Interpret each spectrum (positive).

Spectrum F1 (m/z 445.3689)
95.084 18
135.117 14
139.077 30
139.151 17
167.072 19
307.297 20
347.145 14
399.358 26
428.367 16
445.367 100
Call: Ion formula probably C29H49O3+. A better scan would help confirm this. tR 776 s.

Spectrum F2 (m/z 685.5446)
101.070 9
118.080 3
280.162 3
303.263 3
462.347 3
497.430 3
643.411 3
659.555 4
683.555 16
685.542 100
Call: By mass alone: 101.070 C4H9N2O+. No confident formula. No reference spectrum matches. tR 822 s.

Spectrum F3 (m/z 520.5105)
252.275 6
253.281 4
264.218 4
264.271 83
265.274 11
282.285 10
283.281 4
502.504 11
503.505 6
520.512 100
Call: Ion formula C34H66NO2+; adduct and structure open. Likely class: Sphingolipids. A better scan would help confirm this. tR 828 s.

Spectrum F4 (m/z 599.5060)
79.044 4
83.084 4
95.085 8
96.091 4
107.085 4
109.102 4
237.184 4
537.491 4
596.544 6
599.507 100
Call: Fragment formulas: 237.184 C15H25O2+, 109.102 C8H13+, 107.085 C8H11+, 95.085 C7H11+. Ion formula probably C39H67O4+. tR 856 s.

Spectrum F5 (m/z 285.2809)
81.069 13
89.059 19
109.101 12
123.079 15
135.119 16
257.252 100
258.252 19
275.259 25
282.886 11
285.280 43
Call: Assigned ions: 135.119 C10H15+, 109.101 C8H13+. Ion formula probably C18H37O2+. Some main peaks are unassigned, so the spectrum may be mixed. tR 896 s.

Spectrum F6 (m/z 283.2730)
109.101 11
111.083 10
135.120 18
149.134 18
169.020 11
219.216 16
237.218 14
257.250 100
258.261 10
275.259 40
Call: No confident formula. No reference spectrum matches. tR 899 s.

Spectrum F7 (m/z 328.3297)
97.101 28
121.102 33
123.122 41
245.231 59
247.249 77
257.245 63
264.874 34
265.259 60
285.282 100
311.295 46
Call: By mass alone: 121.102 C9H13+, 97.101 C7H13+. No confident formula. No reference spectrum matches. tR 900 s.

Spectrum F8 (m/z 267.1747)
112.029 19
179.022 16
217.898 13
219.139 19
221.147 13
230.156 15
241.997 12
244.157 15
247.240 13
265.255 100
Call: No confident formula. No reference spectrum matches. tR 901 s.

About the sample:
Sample origin: Mus musculus
Acquired on: maXis
Preparation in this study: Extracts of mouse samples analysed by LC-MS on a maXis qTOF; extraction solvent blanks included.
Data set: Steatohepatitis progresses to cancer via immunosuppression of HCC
Keywords: HCC, NAFLD, NASH
